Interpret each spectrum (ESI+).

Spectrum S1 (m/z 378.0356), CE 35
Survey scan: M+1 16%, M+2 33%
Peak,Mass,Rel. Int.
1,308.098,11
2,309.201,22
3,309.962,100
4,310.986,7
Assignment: Likely inorganic or metal-containing ion. Confidence 0.65. It comes off at 2899 s.

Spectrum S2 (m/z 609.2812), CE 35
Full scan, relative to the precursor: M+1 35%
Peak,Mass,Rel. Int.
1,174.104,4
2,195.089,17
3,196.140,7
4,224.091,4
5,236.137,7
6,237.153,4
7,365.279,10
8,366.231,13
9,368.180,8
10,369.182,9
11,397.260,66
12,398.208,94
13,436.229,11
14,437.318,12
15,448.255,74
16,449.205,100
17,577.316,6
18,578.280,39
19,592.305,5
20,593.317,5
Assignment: Tentatively Reserpine, COC(=O)C1C2CC3c4[nH]c5cc(OC)ccc5c4CCN3CC2CC(OC(=O)c2cc(OC)c(OC)c(OC)c2)C1OC (C33H40N2O9, [M+H]+). A better scan would help confirm this. Confidence 0.52. It comes off at 2900 s.
Peak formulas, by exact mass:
- m/z 449.205 C26H29N2O5+
Candidates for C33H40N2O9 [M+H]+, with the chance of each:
- 52% Reserpine, COC(=O)C1C2CC3c4[nH]c5cc(OC)ccc5c4CCN3CC2CC(OC(=O)c2cc(OC)c(OC)c(OC)c2)C1OC
- 48% not listed

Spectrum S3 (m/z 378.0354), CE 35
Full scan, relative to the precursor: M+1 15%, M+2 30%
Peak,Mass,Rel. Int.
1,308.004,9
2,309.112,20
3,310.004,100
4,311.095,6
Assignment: Likely inorganic or metal-containing ion. A better scan would help confirm this. Confidence 0.78. It comes off at 2901 s.

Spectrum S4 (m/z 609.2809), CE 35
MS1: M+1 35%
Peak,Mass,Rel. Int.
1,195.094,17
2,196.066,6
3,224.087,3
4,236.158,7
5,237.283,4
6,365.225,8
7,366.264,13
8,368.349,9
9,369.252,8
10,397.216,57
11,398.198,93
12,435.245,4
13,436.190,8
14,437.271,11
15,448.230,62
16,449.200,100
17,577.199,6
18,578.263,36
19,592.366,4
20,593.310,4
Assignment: Tentatively Reserpine, COC(=O)C1C2CC3c4[nH]c5cc(OC)ccc5c4CCN3CC2CC(OC(=O)c2cc(OC)c(OC)c(OC)c2)C1OC (C33H40N2O9, [M+H]+). A better scan would help confirm this. Confidence 0.52. It comes off at 2902 s.
Peak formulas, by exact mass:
- m/z 369.252 C23H33N2O2+
- m/z 398.198 C23H28NO5+
- m/z 435.245 C30H31N2O+
- m/z 437.271 C28H37O4+
Candidates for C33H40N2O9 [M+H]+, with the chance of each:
- 52% Reserpine, COC(=O)C1C2CC3c4[nH]c5cc(OC)ccc5c4CCN3CC2CC(OC(=O)c2cc(OC)c(OC)c(OC)c2)C1OC
- 48% not listed

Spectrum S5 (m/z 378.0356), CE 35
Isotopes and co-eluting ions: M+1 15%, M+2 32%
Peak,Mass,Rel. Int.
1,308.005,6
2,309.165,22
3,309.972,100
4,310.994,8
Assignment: Likely inorganic or metal-containing ion. A better scan would help confirm this. Confidence 0.78. It comes off at 2903 s.

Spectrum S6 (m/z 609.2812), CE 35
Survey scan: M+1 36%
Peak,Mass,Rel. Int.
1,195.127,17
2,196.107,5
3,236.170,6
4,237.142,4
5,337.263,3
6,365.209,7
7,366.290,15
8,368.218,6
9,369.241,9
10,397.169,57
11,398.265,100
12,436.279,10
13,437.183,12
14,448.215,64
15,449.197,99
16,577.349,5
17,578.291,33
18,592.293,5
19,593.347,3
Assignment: Ion formula probably C33H41N2O9+. A better scan would help confirm this. Confidence 0.88. It comes off at 2904 s.
Peak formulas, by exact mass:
- m/z 437.183 C22H29O9+
- m/z 449.197 C27H29O6+

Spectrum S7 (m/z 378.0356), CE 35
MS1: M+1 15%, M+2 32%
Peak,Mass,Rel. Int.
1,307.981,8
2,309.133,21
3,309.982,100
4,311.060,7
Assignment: Likely inorganic or metal-containing ion. A better scan would help confirm this. Confidence 0.78. It comes off at 2904 s.

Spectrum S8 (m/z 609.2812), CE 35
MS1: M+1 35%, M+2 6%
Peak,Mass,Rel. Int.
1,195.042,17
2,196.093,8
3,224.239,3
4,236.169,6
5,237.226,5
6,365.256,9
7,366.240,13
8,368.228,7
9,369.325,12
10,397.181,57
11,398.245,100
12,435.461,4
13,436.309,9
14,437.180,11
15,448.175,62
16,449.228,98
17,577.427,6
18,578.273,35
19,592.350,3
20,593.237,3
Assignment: Tentatively Reserpine, COC(=O)C1C2CC3c4[nH]c5cc(OC)ccc5c4CCN3CC2CC(OC(=O)c2cc(OC)c(OC)c(OC)c2)C1OC (C33H40N2O9, [M+H]+). A better scan would help confirm this. Confidence 0.52. It comes off at 2906 s.
Peak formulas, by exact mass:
- m/z 195.042 C13H7O2+
- m/z 397.181 C27H25O3+
- m/z 437.180 C22H29O9+
- m/z 448.175 C26H26NO6+
Candidates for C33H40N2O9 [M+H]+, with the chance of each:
- 52% Reserpine, COC(=O)C1C2CC3c4[nH]c5cc(OC)ccc5c4CCN3CC2CC(OC(=O)c2cc(OC)c(OC)c(OC)c2)C1OC
- 15% Methoserpidine, COC(=O)C1C2CC3c4[nH]c5ccc(OC)cc5c4CCN3CC2CC(OC(=O)c2cc(OC)c(OC)c(OC)c2)C1OC
- 33% not listed

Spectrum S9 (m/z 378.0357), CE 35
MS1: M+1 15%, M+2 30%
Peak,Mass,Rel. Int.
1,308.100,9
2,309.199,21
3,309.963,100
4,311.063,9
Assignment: Likely inorganic or metal-containing ion. Confidence 0.80. It comes off at 2906 s.

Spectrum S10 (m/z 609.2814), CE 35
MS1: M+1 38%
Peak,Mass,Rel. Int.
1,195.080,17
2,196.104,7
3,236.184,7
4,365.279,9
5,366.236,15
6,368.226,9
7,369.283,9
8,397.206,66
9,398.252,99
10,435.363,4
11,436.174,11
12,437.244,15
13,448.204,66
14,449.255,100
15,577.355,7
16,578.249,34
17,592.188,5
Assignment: Tentatively Reserpine, COC(=O)C1C2CC3c4[nH]c5cc(OC)ccc5c4CCN3CC2CC(OC(=O)c2cc(OC)c(OC)c(OC)c2)C1OC (C33H40N2O9, [M+H]+). A better scan would help confirm this. Confidence 0.52. It comes off at 2907 s.
Peak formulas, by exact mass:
- m/z 195.080 C14H11O+
- m/z 236.184 C11H26NO4+
- m/z 436.174 C25H26NO6+
Candidates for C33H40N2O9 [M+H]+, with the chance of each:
- 52% Reserpine, COC(=O)C1C2CC3c4[nH]c5cc(OC)ccc5c4CCN3CC2CC(OC(=O)c2cc(OC)c(OC)c(OC)c2)C1OC
- 8% Methoserpidine, COC(=O)C1C2CC3c4[nH]c5ccc(OC)cc5c4CCN3CC2CC(OC(=O)c2cc(OC)c(OC)c(OC)c2)C1OC
- 40% not listed

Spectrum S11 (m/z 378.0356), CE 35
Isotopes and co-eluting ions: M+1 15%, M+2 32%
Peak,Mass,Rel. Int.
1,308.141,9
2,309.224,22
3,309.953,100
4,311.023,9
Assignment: Likely inorganic or metal-containing ion. A better scan would help confirm this. Confidence 0.78. It comes off at 2908 s.

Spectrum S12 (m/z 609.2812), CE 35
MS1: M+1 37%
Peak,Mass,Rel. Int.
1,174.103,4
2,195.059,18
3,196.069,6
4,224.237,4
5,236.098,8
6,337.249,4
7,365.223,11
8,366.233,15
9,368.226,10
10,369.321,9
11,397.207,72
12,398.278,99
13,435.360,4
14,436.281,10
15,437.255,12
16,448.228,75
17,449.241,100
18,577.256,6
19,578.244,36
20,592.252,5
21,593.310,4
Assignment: Tentatively Reserpine, COC(=O)C1C2CC3c4[nH]c5cc(OC)ccc5c4CCN3CC2CC(OC(=O)c2cc(OC)c(OC)c(OC)c2)C1OC (C33H40N2O9, [M+H]+). A better scan would help confirm this. Confidence 0.52. It comes off at 2909 s.
Peak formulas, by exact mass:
- m/z 436.281 C28H38NO3+
- m/z 448.228 C31H30NO2+
- m/z 449.241 C27H33N2O4+
- m/z 577.256 C32H37N2O8+ (CH4O lost)
- m/z 578.244 C32H36NO9+ (CH5N lost)
- m/z 592.252 C33H38NO9+ (NH3 lost)
Candidates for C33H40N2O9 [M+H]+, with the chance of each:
- 52% Reserpine, COC(=O)C1C2CC3c4[nH]c5cc(OC)ccc5c4CCN3CC2CC(OC(=O)c2cc(OC)c(OC)c(OC)c2)C1OC
- 15% Methoserpidine, COC(=O)C1C2CC3c4[nH]c5ccc(OC)cc5c4CCN3CC2CC(OC(=O)c2cc(OC)c(OC)c(OC)c2)C1OC
- 33% not listed

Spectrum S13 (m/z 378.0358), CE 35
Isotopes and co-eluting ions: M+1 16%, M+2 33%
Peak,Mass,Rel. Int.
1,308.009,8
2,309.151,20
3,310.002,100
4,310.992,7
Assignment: Likely inorganic or metal-containing ion. A better scan would help confirm this. Confidence 0.78. It comes off at 2910 s.

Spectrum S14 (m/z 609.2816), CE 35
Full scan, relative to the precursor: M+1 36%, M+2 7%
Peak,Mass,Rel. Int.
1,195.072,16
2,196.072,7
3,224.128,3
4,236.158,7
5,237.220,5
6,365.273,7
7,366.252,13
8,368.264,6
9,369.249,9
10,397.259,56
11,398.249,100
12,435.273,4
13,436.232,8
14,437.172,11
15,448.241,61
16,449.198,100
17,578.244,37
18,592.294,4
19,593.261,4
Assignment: Tentatively Reserpine, COC(=O)C1C2CC3c4[nH]c5cc(OC)ccc5c4CCN3CC2CC(OC(=O)c2cc(OC)c(OC)c(OC)c2)C1OC (C33H40N2O9, [M+H]+). A better scan would help confirm this. Confidence 0.52. It comes off at 2911 s.
Peak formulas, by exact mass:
- m/z 237.220 C16H29O+
- m/z 398.249 C28H32NO+
- m/z 436.232 C23H34NO7+
- m/z 437.172 C24H25N2O6+
- m/z 449.198 C27H29O6+
- m/z 578.244 C32H36NO9+ (CH5N lost)
Candidates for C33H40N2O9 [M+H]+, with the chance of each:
- 52% Reserpine, COC(=O)C1C2CC3c4[nH]c5cc(OC)ccc5c4CCN3CC2CC(OC(=O)c2cc(OC)c(OC)c(OC)c2)C1OC
- 8% Methoserpidine, COC(=O)C1C2CC3c4[nH]c5ccc(OC)cc5c4CCN3CC2CC(OC(=O)c2cc(OC)c(OC)c(OC)c2)C1OC
- 40% not listed

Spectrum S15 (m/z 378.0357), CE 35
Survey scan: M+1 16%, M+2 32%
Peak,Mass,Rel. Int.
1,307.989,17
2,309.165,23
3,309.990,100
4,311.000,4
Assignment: Likely inorganic or metal-containing ion. Confidence 0.80. It comes off at 2912 s.

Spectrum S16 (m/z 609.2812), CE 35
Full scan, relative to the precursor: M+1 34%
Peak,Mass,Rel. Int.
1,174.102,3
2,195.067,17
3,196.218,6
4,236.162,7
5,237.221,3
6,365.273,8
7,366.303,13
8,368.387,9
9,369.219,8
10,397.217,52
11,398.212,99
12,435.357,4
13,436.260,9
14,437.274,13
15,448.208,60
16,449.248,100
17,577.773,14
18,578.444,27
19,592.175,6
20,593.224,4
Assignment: Tentatively Reserpine, COC(=O)C1C2CC3c4[nH]c5cc(OC)ccc5c4CCN3CC2CC(OC(=O)c2cc(OC)c(OC)c(OC)c2)C1OC (C33H40N2O9, [M+H]+). Confidence 0.57. It comes off at 2913 s.
Peak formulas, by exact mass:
- m/z 195.067 C10H11O4+
- m/z 398.212 C27H28NO2+
Candidates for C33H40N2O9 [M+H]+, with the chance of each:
- 57% Reserpine, COC(=O)C1C2CC3c4[nH]c5cc(OC)ccc5c4CCN3CC2CC(OC(=O)c2cc(OC)c(OC)c(OC)c2)C1OC
- 43% not listed

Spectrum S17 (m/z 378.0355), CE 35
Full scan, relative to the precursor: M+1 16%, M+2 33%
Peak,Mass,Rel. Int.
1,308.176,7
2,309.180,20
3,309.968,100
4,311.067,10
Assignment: Likely inorganic or metal-containing ion. A better scan would help confirm this. Confidence 0.78. It comes off at 2914 s.

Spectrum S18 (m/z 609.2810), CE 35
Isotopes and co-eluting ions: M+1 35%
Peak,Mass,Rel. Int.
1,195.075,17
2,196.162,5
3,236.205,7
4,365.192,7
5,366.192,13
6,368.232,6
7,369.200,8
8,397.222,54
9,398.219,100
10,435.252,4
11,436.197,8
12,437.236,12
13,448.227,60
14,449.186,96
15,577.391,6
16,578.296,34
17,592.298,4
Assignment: Tentatively Reserpine, COC(=O)C1C2CC3c4[nH]c5cc(OC)ccc5c4CCN3CC2CC(OC(=O)c2cc(OC)c(OC)c(OC)c2)C1OC (C33H40N2O9, [M+H]+). A better scan would help confirm this. Confidence 0.52. It comes off at 2915 s.
Peak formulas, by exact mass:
- m/z 195.075 C9H11N2O3+
- m/z 366.192 C19H28NO6+
- m/z 369.200 C18H29N2O6+
- m/z 398.219 C20H32NO7+
- m/z 436.197 C22H30NO8+
- m/z 448.227 C31H30NO2+
Candidates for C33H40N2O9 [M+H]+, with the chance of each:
- 52% Reserpine, COC(=O)C1C2CC3c4[nH]c5cc(OC)ccc5c4CCN3CC2CC(OC(=O)c2cc(OC)c(OC)c(OC)c2)C1OC
- 8% Methoserpidine, COC(=O)C1C2CC3c4[nH]c5ccc(OC)cc5c4CCN3CC2CC(OC(=O)c2cc(OC)c(OC)c(OC)c2)C1OC
- 40% not listed

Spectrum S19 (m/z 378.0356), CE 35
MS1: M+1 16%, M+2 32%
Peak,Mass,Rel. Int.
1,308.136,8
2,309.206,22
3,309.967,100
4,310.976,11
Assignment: Likely inorganic or metal-containing ion. Confidence 0.65. It comes off at 2916 s.

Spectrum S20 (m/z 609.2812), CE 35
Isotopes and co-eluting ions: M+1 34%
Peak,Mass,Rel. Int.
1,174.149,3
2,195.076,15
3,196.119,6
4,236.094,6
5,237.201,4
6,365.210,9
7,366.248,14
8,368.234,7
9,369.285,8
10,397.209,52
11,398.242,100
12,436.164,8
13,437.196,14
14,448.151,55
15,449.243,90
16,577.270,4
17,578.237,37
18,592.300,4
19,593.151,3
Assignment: Tentatively Reserpine, COC(=O)C1C2CC3c4[nH]c5cc(OC)ccc5c4CCN3CC2CC(OC(=O)c2cc(OC)c(OC)c(OC)c2)C1OC (C33H40N2O9, [M+H]+). A better scan would help confirm this. Confidence 0.52. It comes off at 2917 s.
Peak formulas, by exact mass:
- m/z 195.076 C9H11N2O3+
- m/z 196.119 C7H18NO5+
- m/z 578.237 C32H36NO9+ (CH5N lost)
Candidates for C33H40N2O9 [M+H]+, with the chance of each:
- 52% Reserpine, COC(=O)C1C2CC3c4[nH]c5cc(OC)ccc5c4CCN3CC2CC(OC(=O)c2cc(OC)c(OC)c(OC)c2)C1OC
- 16% Methoserpidine, COC(=O)C1C2CC3c4[nH]c5ccc(OC)cc5c4CCN3CC2CC(OC(=O)c2cc(OC)c(OC)c(OC)c2)C1OC
- 32% not listed

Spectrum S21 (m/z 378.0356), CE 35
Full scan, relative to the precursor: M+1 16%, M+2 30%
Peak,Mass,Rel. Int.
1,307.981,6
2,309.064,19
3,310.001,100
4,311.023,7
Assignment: Likely inorganic or metal-containing ion. A better scan would help confirm this. Confidence 0.78. It comes off at 2918 s.

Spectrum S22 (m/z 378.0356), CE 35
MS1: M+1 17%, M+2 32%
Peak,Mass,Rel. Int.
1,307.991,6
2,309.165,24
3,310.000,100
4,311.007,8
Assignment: Likely inorganic or metal-containing ion. A better scan would help confirm this. Confidence 0.78. It comes off at 2919 s.

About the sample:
Listed for the study as a whole: Jatropha curcas, blank sample
Acquired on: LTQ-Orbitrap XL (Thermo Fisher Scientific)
This injection: isolate: KDRI2022_SE15_JC0003; dev stage: stage 3; tissue: fruit
Title: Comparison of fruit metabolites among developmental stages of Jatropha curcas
